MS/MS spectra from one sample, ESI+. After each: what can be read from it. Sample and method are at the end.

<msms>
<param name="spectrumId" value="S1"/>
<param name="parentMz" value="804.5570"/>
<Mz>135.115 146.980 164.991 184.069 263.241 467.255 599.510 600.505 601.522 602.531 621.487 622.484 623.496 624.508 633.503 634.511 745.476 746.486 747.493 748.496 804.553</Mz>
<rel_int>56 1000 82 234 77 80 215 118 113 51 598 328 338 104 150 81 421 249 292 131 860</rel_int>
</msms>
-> Best ion formula, uncertain: C44H80NNaO8P+. Likely class: Glycerophospholipids. Estimated probability 0.77. RT 9.9 min.
Peaks:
- 804.553: precursor
- 747.493: C41H73NaO8P+ loss of C3H7N
- 745.476: C41H71NaO8P+ loss of C3H9N
- 622.484: C35H70NNaO4P+
- 164.991: C2H7NaO5P+
- 146.980: C2H5NaO4P+

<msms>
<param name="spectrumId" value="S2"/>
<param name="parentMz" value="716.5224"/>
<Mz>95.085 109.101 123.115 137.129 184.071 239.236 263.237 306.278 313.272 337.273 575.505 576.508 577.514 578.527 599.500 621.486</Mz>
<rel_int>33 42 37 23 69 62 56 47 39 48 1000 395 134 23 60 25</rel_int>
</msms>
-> Ion formula C39H75NO8P+; adduct and structure open. A better scan would help confirm this. RT 9.8 min.

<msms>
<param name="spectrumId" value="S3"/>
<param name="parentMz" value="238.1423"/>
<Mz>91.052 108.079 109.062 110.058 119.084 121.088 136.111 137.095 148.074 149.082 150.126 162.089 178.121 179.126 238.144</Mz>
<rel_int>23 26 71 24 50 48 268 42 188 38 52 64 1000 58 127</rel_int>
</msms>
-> Ion C13H20NO3+, likely [M+H]+ of C13H19NO3; structure open. Estimated probability 0.85. RT 5.4 min.
Peaks:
- 238.144: precursor
- 178.121: C11H16NO+ loss of C2H4O2
- 162.089: C10H12NO+ loss of C3H8O2
- 150.126: C10H16N+ loss of C3H4O3
- 148.074: C9H10NO+ loss of C4H10O2
- 137.095: C9H13O+
- 136.111: C9H14N+
- 119.084: C9H11+
- 109.062: C7H9O+

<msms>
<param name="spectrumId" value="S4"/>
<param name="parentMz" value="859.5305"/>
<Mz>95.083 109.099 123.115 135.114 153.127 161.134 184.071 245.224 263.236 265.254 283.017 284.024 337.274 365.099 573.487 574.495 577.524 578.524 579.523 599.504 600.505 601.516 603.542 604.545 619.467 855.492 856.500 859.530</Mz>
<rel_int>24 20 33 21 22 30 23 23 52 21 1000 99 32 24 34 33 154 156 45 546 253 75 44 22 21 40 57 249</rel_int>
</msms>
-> A weak lead: PI 36:4, C45H79O13P, [M+H]+. A better scan would help confirm this. Estimated probability 0.56. RT 8.3 min.
Peaks:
- 859.530: precursor
- 601.516: C39H69O4+
- 283.017: C8H12O9P+
- 263.236: C18H31O+

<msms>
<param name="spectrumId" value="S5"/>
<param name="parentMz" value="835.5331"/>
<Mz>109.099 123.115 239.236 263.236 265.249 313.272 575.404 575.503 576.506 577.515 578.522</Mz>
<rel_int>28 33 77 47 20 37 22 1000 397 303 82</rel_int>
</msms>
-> A weak lead: PI 34:2, C43H79O13P, [M+H]+. Estimated probability 0.64. RT 10.2 min.
Peaks:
- 577.515: C37H69O4+
- 575.503: C37H67O4+
- 263.236: C18H31O+
- 239.236: C16H31O+

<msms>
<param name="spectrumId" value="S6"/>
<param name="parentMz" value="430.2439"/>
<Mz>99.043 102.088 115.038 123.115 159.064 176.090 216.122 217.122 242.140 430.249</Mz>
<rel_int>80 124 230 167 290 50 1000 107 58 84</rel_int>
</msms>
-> [M+H]+ of C21H35NO8, probably COC(=O)CCC(=O)OCCN1C(C)(C)CC(OC(=O)CCC(=O)OC)CC1(C)C. Likely class: Carboxylic acids and derivatives. Estimated probability 0.78. RT 3.9 min.
Peaks:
- 217.122: C14H17O2+
- 216.122: C10H18NO4+
- 176.090: C7H14NO4+
- 159.064: C7H11O4+ (*CCOC(=O)CCC(=O)OC)
- 123.115: C9H15+
- 115.038: C5H7O3+ (*C(=O)CCC(=O)OC)
- 99.043: C5H7O2+
Structure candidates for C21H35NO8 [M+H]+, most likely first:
- COC(=O)CCC(=O)OCCN1C(C)(C)CC(OC(=O)CCC(=O)OC)CC1(C)C: 78%
- not listed: 22%

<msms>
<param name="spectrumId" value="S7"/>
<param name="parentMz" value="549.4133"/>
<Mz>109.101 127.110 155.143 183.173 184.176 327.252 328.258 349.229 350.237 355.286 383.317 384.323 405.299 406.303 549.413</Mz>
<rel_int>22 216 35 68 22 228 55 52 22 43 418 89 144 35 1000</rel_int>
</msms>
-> Ion formula C31H58NaO6+; adduct and structure open. RT 11.2 min.

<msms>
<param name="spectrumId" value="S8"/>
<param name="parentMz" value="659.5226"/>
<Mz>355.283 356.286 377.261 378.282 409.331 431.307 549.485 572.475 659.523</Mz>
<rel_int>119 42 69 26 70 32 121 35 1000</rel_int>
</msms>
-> Best ion formula, uncertain: C39H72NaO6+. RT 10.7 min.
Peaks:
- 659.523: precursor
- 431.307: C25H44NaO4+
- 409.331: C25H45O4+
- 377.261: C21H38NaO4+
- 355.283: C21H39O4+

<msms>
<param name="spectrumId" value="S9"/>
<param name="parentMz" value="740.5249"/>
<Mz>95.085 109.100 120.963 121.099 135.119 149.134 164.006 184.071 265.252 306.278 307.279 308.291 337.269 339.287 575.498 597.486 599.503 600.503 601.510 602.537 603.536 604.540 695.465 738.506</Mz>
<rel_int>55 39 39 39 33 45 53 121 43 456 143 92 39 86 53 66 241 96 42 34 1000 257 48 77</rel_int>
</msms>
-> Ion formula C41H75NO8P+; adduct and structure open. RT 9.3 min.

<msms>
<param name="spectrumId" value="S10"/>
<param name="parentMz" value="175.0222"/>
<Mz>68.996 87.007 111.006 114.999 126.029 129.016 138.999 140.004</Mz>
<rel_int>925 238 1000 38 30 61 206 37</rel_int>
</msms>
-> Ion formula C6H7O6+; adduct and structure open. Likely class: Carboxylic acids and derivatives. Estimated probability 1.00. RT 0.3 min.
Peaks:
- 129.016: C5H5O4+ loss of CH2O2
- 111.006: C5H3O3+ loss of CH2O2 + H2O
- 87.007: C3H3O3+ loss of C3H4O3
- 68.996: C3HO2+
Structure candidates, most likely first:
- Citric acid, O=C(O)CC(O)(CC(=O)O)C(=O)O as [M+H-H2O]+: 30%
- Aconitic acid, O=C(O)C=C(CC(=O)O)C(=O)O as [M+H]+: 11%
- 3,4-dihydroxyhexa-2,4-dienedioic acid, O=C(O)C=C(O)C(O)=CC(=O)O as [M+H]+: 5%
- not listed: 54%

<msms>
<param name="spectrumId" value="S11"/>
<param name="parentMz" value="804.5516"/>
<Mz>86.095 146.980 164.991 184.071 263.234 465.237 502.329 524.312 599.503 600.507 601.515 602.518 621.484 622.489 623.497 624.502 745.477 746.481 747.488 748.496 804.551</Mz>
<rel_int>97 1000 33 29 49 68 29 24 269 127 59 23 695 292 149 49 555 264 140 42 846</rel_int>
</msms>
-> Ion C44H80NNaO8P+, likely [M+Na]+ of C44H80NO8P; structure open. Estimated probability 0.81. RT 9.5 min.
Peaks:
- 804.551: precursor
- 747.488: C41H73NaO8P+ loss of C3H7N
- 745.477: C41H71NaO8P+ loss of C3H9N
- 146.980: C2H5NaO4P+
- 86.095: C5H12N+

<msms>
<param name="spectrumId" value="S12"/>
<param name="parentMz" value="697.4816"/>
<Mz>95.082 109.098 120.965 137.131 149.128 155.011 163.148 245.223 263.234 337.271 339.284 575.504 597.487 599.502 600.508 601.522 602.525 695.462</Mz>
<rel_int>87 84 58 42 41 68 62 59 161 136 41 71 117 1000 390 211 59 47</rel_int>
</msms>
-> A weak lead: PA 36:4, C39H69O8P, [M+H]+. Estimated probability 0.51. RT 10.2 min.
Peaks:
- 599.502: C39H67O4+ loss of H3PO4
- 597.487: C39H65O4+ loss of H5O4P
- 339.284: C21H39O3+
- 337.271: C21H37O3+
- 263.234: C18H31O+
- 245.223: C18H29+
- 163.148: C12H19+
- 137.131: C10H17+

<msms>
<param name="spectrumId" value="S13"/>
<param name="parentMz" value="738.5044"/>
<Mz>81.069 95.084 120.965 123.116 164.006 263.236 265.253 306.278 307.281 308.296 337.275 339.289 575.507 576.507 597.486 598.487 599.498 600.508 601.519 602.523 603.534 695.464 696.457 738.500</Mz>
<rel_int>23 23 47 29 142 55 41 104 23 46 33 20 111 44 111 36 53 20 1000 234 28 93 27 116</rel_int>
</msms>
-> Best ion formula, uncertain: C39H74NNaO8P+. RT 9.5 min.

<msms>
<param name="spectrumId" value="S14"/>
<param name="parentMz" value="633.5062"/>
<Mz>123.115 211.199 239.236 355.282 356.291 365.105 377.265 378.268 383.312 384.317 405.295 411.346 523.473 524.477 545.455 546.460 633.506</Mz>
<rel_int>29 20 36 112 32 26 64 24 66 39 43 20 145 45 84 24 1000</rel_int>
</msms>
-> Ion formula C37H70NaO6+; adduct and structure open. Likely class: Glycerolipids. Estimated probability 1.00. RT 10.5 min.
Peaks:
- 633.506: precursor
- 545.455: C35H61O4+ loss of C2H9NaO2
- 411.346: C25H47O4+
- 405.295: C23H42NaO4+
- 377.265: C21H38NaO4+
- 239.236: C16H31O+

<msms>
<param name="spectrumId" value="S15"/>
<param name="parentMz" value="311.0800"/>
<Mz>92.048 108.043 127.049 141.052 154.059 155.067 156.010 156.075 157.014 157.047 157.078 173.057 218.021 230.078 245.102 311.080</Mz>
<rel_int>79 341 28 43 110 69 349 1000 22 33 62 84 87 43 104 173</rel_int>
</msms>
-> [M+H]+ of C12H14N4O4S, probably Sulfadimethoxine, COc1cc(NS(=O)(=O)c2ccc(N)cc2)nc(OC)n1. Likely class: Benzene and substituted derivatives. Estimated probability 0.79. RT 4.4 min.
Peaks:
- 311.080: precursor
- 245.102: C12H13N4O2+ loss of H2O2S
- 218.021: C6H8N3O4S+ (*S(=O)(=O)Nc1cc(OC)nc(OC)n1)
- 156.075: C6H10N3O2+ (*Nc1cc(OC)nc(OC)n1)
- 156.010: C6H6NO2S+ (*S(=O)(=O)c1ccc(N)cc1)
- 154.059: C6H8N3O2+ (*Nc1cc(OC)nc(OC)n1)
- 108.043: C6H6NO+
- 92.048: C6H6N+ (*c1ccc(N)cc1)
Structure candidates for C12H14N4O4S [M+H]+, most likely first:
- Sulfadimethoxine, COc1cc(NS(=O)(=O)c2ccc(N)cc2)nc(OC)n1: 79%
- sulphamoprine, COc1cc(OC)nc(NS(=O)(=O)c2ccc(N)cc2)n1: 9%
- Sulfadoxine, COc1ncnc(NS(=O)(=O)c2ccc(N)cc2)c1OC: 5%
- not listed: 7%

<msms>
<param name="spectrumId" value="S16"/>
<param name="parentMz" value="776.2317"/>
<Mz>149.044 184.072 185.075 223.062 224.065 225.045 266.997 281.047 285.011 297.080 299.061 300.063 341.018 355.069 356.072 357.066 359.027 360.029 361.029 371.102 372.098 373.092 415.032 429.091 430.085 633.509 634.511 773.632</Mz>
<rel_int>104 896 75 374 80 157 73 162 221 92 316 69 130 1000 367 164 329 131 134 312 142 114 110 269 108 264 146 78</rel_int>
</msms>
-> Likely siloxane background ion. Estimated probability 0.95. RT 10.5 min.

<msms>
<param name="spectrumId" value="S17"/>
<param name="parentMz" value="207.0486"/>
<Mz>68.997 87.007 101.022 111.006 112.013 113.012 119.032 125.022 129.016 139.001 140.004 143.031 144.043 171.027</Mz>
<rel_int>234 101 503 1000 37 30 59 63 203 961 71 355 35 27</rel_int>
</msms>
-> [M+H]+ of C7H10O7; best candidate, uncertain: 2-hydroxy-2-(2-methoxy-2-oxoethyl)butanedioic acid, COC(=O)CC(O)(CC(=O)O)C(=O)O. Estimated probability 0.56. RT 0.5 min.
Peaks:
- 143.031: C6H7O4+ loss of CH2O2 + H2O
- 129.016: C5H5O4+ loss of C2H6O3
- 125.022: C6H5O3+ loss of CH6O4
- 119.032: C4H7O4+ loss of C3H4O3
- 111.006: C5H3O3+ loss of C2H8O4
- 101.022: C4H5O3+
- 87.007: C3H3O3+
- 68.997: C3HO2+
Structure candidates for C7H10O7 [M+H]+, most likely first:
- 2-hydroxy-2-(2-methoxy-2-oxoethyl)butanedioic acid, COC(=O)CC(O)(CC(=O)O)C(=O)O: 56%
- not listed: 44%

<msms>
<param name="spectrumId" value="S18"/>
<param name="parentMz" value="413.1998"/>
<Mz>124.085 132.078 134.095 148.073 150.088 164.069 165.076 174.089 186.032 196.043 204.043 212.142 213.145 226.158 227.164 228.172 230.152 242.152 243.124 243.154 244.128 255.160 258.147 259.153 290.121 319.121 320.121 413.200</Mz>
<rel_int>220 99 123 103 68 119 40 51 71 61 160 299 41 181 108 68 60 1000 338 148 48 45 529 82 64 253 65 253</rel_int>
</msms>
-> Best ion formula, uncertain: C24H29O6+. A better scan would help confirm this. RT 6.7 min.

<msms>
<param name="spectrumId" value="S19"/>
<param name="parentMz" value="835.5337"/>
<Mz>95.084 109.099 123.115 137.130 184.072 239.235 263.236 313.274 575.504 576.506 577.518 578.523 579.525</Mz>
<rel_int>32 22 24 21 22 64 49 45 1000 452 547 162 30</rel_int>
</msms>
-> Ion formula C43H80O13P+; adduct and structure open. RT 9.7 min.

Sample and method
Source given for the study: food metagenome
MS platform: maXis
Material: Candy_NFS
Extract: ethanol-water (19:1)
Method: C18 reverse phase UHPLC, ESI positive, Bruker maXis impact HD
Setting: solid material, frozen
Food category: food_source_plant
Dataset: GFOP - Food - Beverage - Data set 1
